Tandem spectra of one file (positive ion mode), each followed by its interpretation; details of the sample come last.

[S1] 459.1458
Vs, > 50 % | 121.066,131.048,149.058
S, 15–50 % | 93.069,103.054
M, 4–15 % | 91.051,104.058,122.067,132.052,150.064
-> Tentative composition C20H27O12+. (p = 0.51). Eluted at 7.4 min.
Annotated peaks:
  93.069 = C7H9+
  103.054 = C8H7+
  121.066 = C8H9O+
  131.048 = C9H7O+
  149.058 = C9H9O2+

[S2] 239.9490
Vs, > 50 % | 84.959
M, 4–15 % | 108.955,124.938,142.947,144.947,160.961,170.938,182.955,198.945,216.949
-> Reads as inorganic or metal-containing ion. (p = 0.80). Eluted at 0.7 min.

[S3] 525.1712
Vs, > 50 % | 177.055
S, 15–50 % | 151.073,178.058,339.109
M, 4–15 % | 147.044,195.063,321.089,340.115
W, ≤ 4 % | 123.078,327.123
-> Tentative composition C26H30NaO10+. This ion alone may not settle the call. (p = 0.75). Eluted at 6.3 min.
Annotated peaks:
  147.044 = C9H7O2+
  151.073 = C7H12NaO2+
  177.055 = C10H9O3+
  321.089 = C23H13O2+
  339.109 = C16H19O8+

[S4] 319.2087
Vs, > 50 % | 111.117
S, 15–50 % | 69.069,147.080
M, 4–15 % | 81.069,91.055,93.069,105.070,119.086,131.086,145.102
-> Tentative composition C16H31O6+. (p = 0.51). Eluted at 14.5 min.
Annotated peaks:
  69.069 = C5H9+
  81.069 = C6H9+
  91.055 = C7H7+
  93.069 = C7H9+
  105.070 = C8H9+
  111.117 = C8H15+
  119.086 = C9H11+
  131.086 = C10H11+
  145.102 = C11H13+
  147.080 = C10H11O+

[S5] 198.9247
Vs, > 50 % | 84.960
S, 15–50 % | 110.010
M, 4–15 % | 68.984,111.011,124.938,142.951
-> Reads as inorganic or metal-containing ion. (p = 0.80). Eluted at 0.7 min.

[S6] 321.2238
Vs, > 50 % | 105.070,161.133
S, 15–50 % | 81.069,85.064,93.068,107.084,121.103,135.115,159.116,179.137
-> Tentative composition C16H33O6+. This spectrum alone may not be enough to confirm it. (p = 0.69). Eluted at 18.1 min.
Annotated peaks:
  81.069 = C6H9+
  85.064 = C5H9O+
  93.068 = C7H9+
  105.070 = C8H9+
  107.084 = C8H11+
  121.103 = C9H13+
  135.115 = C10H15+
  159.116 = C12H15+
  161.133 = C12H17+

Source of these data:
Organism: Eremophila arenaria
MS platform: micrOTOF-Q II
Phylogenetic clade: h
Material: leaf extract
Setting: eremean
Study: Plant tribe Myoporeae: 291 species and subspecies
